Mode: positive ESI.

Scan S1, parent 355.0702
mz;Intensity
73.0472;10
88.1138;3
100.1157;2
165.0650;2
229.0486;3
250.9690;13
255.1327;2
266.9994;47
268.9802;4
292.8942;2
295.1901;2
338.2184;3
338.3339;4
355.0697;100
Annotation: Likely siloxane background ion. Estimated probability 0.95. Retention 3.9 min.

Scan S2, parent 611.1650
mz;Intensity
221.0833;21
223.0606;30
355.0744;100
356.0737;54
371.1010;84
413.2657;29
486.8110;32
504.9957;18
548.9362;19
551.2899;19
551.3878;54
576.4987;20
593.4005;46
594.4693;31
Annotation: Likely siloxane background ion. A better scan would help confirm this. Estimated probability 0.81. Retention 3.9 min.

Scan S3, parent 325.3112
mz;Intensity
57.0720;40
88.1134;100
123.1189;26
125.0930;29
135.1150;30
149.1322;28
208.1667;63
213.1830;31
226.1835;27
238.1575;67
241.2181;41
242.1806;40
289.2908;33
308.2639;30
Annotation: Precursor loses 2 H2O to 289.2908. No confident formula. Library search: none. Retention 4.0 min.

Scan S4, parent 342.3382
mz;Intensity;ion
57.0733;6;
163.1497;5;
171.1383;6;C10H19O2+
185.1530;7;C11H21O2+
199.1714;7;
213.1843;9;C13H25O2+
227.2003;9;C14H27O2+
241.2163;8;C15H29O2+
255.2310;8;C16H31O2+ loss of C5H13N
269.2464;7;C17H33O2+ loss of C4H11N
289.2902;8;C21H37+ loss of 2 H2O + NH3
307.3000;18;C21H39O+ loss of H2O + NH3
325.3106;100;C21H41O2+ loss of NH3
342.3367;48;precursor
Annotation: The ion is C21H44NO2+. A better scan would help confirm this. Estimated probability 0.95. Retention 4.0 min.
Structure candidates for C21H40O2 [M+NH4]+, most likely first: 10-[(1R,2S)-2-octylcyclopropyl]decanoic acid, CCCCCCCCC1CC1CCCCCCCCCC(=O)O: 0.09; not listed: 0.91

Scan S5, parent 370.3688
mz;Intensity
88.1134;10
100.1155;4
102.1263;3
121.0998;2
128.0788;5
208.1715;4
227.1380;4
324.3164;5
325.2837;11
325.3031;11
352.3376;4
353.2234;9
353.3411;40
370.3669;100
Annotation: Best ion formula, uncertain: C23H48NO2+. Retention 4.0 min.

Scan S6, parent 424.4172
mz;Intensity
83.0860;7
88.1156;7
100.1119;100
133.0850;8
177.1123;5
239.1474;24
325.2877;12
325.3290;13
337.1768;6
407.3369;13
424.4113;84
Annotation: By mass alone: 100.1119 C6H14N+, 83.0860 C6H11+. No confident formula. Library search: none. Retention 4.0 min.

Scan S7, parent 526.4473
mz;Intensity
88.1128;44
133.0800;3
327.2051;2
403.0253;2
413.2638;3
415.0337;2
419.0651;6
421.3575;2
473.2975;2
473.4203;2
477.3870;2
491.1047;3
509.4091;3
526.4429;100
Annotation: By mass alone: 88.1128 C5H14N+. Candidate ion formulas, none certain: C31H60NO5+, score 0.40. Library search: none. Retention 4.0 min.

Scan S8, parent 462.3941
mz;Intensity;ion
151.0747;7;C9H11O2+
165.0912;5;C10H13O2+
166.0859;8;C9H12NO2+
203.1054;6;
341.0169;6;
415.3542;4;
417.3759;3;
420.3513;4;
427.3570;12;C29H47O2+ loss of H2O + NH3
429.0894;3;
444.3827;76;C29H50NO2+ loss of H2O
445.1210;4;
445.3658;3;C29H49O3+ loss of NH3
462.3944;100;precursor
Annotation: Best ion formula, uncertain: C29H52NO3+. Estimated probability 0.67. Retention 4.0 min.

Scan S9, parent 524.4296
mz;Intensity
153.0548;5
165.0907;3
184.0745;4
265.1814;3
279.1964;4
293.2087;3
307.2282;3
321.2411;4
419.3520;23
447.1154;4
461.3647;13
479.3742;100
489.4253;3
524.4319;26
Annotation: Precursor loses C2H7N to 479.3742. Candidate ion formulas, none certain: C31H58NO5+, score 0.75. Under C31H58NO5+: assigned ions: 479.3742 C29H51O5+, 461.3647 C29H49O4+, 419.3520 C27H47O3+, 279.1964 C17H27O3+, 153.0548 C8H9O3+. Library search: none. Retention 4.1 min.

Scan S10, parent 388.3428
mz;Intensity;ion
101.0605;9;C5H9O2+
111.0447;16;C6H7O2+
129.0545;56;C6H9O3+
147.0648;16;C6H11O4+
241.1801;14;
259.1907;21;C14H27O4+ (piece *OC(=O)CCCCC(=O)OCC(CC)CCCC)
371.3165;100;C22H43O4+ loss of NH3
Annotation: Likely Di(2-ethylhexyl) adipate, CCCCC(CC)COC(=O)CCCCC(=O)OCC(CC)CCCC (C22H42O4, [M+NH4]+). Class: Fatty Acyls. Estimated probability 0.85. Retention 4.2 min.
Structure candidates for C22H42O4 [M+NH4]+, most likely first: Di(2-ethylhexyl) adipate, CCCCC(CC)COC(=O)CCCCC(=O)OCC(CC)CCCC: 0.85; Dioctyl adipate, CCCCCCCCOC(=O)CCCCC(=O)OCCCCCCCC: 0.07; not listed: 0.08

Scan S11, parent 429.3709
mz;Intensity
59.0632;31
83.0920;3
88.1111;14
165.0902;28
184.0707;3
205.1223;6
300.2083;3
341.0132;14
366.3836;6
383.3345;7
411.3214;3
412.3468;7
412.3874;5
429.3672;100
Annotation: Best ion formula, uncertain: C24H49N2O4+. Another ion of the same compound would help confirm this. Retention 4.2 min.

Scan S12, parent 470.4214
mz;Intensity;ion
83.0862;4;C6H11+
88.1132;10;
100.1130;48;C6H14N+
351.2527;5;
389.3690;3;
393.2516;4;
411.2713;3;
417.3488;3;
421.3611;12;
435.3747;3;
453.3210;5;
453.3803;4;
453.4298;5;
470.4206;100;precursor
Annotation: Best ion formula, uncertain: C28H56NO4+. Estimated probability 0.54. Retention 4.2 min.

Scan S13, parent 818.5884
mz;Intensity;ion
184.0733;14;C5H15NO4P+
800.5783;25;C44H83NO9P+ loss of H2O
818.5876;100;precursor
Annotation: Best ion formula, uncertain: C44H85NO10P+. Estimated probability 0.58. Retention 4.2 min.

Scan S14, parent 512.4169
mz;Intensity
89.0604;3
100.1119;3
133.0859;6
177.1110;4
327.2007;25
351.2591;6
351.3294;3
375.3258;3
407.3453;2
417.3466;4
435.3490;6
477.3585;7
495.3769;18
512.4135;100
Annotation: Best ion formula, uncertain: C26H58NO8+. Retention 4.2 min.

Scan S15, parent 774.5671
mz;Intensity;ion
184.0727;20;C5H15NO4P+
756.5543;63;C42H79NO8P+ loss of H2O
774.5612;100;precursor
Annotation: Probably PC 34:2;O, C42H80NO9P, as [M+H]+. Estimated probability 0.75. Retention 4.3 min.

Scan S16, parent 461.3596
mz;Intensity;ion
149.0592;11;C9H9O2+
155.0695;4;C8H11O3+
177.0547;25;C10H9O3+
179.0703;6;C10H11O3+
191.1068;3;
233.1167;4;C14H17O3+
373.2941;3;
401.3483;3;
407.3223;3;
415.3645;3;
419.3524;53;C27H47O3+ loss of C2H2O
425.3429;11;C29H45O2+ loss of 2 H2O
443.3512;76;C29H47O3+ loss of H2O
461.3626;100;precursor
Annotation: C29H49O4+; most likely C29H48O4 as [M+H]+. No structure assigned. Estimated probability 0.83. Retention 4.3 min.
Structure candidates for C29H48O4 [M+H]+, most likely first: Cc1c(O)c(C)c(C(=O)O)c2c1CCC(C)(CCCC(C)CCCC(C)CCCC(C)C)O2: 0.06; Cc1c(C)c2c(c(C(=O)O)c1O)CCC(C)(CCCC(C)CCCC(C)CCCC(C)C)O2: 0.05; not listed: 0.89

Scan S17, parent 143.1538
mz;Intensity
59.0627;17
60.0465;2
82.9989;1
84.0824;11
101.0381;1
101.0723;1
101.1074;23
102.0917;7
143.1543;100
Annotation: Best ion formula, uncertain: C8H19N2+. This spectrum alone may not be enough to confirm it. Retention 4.4 min.

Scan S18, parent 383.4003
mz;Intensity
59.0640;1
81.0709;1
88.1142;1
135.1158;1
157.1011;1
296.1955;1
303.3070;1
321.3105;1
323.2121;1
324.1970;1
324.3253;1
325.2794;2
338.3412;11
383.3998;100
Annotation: By mass alone: 157.1011 C12H13+. Candidate ion formulas, none certain: C24H51N2O+, score 0.11. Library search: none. Retention 4.4 min.

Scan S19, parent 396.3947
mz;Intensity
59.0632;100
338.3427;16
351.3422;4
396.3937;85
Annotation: Best ion formula, uncertain: C24H50N3O+. Another ion of the same compound would help confirm this. Retention 4.5 min.

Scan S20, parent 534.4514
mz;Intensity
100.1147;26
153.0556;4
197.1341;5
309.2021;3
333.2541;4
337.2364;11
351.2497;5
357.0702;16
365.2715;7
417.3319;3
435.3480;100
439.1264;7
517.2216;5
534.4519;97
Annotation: Candidate ion formulas, none certain: C33H60NO4+, score 0.31. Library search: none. Retention 4.5 min.

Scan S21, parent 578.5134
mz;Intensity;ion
525.4613;4;
534.4370;3;
543.4761;25;C36H63O3+ loss of H2O + NH3
561.4856;100;C36H65O4+ loss of NH3
578.5132;34;precursor
Annotation: C36H68NO4+; most likely C36H64O4 as [M+NH4]+. No structure assigned. Estimated probability 0.85. Retention 4.5 min.
Structure candidates for C36H64O4 [M+NH4]+, most likely first: CCCCCCC1C=CC(CCCCCCCC(=O)O)C(C=CCCCCCCCC(=O)O)C1CCCCCC: 0.30; CCCCCC=CCC1C(CCCCCC)C=CC(CCCCCCCC(=O)O)C1CCCCCCCC(=O)O: 0.13; CCCCCC1C=CC(CCCCCCCCC(=O)O)C(C=CCCCCCCCCC(=O)O)C1CCCCC: 0.09; not listed: 0.48

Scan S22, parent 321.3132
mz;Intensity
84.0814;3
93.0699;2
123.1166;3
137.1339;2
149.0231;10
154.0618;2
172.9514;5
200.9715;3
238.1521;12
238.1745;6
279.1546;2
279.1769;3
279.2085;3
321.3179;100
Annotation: By mass alone: 123.1166 C9H15+, 93.0699 C7H9+, 84.0814 C5H10N+. Often a marker: 84.0814 (lysine or pipecolate immonium); isomers are possible. No confident formula. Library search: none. Retention 4.5 min.

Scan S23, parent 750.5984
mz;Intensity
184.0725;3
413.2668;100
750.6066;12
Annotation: Candidate ion formulas, none certain: C41H85NO8P+, score 0.48. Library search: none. Retention 4.5 min.

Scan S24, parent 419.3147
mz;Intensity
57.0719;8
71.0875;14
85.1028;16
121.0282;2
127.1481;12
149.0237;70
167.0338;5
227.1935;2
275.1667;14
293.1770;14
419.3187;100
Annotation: By mass alone: 127.1481 C9H19+. Candidate ion formulas, none certain: C26H43O4+, score 0.17. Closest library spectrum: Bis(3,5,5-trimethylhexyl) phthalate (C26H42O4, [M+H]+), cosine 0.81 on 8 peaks; too weak to name it. Retention 4.6 min.

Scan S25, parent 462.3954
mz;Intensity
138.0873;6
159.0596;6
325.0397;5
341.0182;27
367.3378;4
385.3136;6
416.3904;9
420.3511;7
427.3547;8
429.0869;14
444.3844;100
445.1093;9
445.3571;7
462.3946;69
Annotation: Precursor loses H2O to 444.3844. Candidate ion formulas, none certain: C29H52NO3+, score 0.91. If right, neutral C29H51NO3, [M+H]+. Under C29H52NO3+: fragment formulas: 444.3844 C29H50NO2+, 416.3904 C28H50NO+, 367.3378 C27H43+. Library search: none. Retention 4.6 min.

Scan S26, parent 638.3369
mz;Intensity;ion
279.1157;3;
335.1761;4;
453.1208;6;C21H27O7P2+
509.1850;23;C25H35O7P2+
565.2474;18;C29H43O7P2+ loss of C4H11N
621.3096;100;C33H51O7P2+ loss of NH3
638.3358;22;precursor
Annotation: Best ion formula, uncertain: C33H54NO7P2+. Estimated probability 0.59. Retention 4.7 min.
Structure candidates for C33H50O7P2 [M+NH4]+, most likely first: CC(C)(C)c1ccc(OP2OCC3(CO2)COP(=O)(Oc2ccc(C(C)(C)C)cc2C(C)(C)C)OC3)c(C(C)(C)C)c1: 0.39; not listed: 0.61

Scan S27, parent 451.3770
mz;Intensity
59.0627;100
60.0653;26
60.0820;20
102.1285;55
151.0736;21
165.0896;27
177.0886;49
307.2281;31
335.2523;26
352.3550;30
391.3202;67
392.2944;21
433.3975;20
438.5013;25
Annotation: By mass alone: 102.1285 C6H16N+. No confident formula. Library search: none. Retention 4.8 min.

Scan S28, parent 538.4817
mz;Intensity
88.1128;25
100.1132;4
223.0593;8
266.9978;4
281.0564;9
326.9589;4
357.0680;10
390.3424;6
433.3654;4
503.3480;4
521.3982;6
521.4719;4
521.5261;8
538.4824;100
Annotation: By mass alone: 88.1128 C5H14N+. No confident formula. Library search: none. Retention 4.8 min.

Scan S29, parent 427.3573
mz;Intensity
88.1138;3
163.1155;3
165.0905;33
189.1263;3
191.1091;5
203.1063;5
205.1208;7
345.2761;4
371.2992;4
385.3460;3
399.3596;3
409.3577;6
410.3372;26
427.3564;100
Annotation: Best ion formula, uncertain: C29H47O2+. A better scan would help confirm this. Retention 4.8 min.

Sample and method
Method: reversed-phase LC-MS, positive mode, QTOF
Run type: pooled QC
Project: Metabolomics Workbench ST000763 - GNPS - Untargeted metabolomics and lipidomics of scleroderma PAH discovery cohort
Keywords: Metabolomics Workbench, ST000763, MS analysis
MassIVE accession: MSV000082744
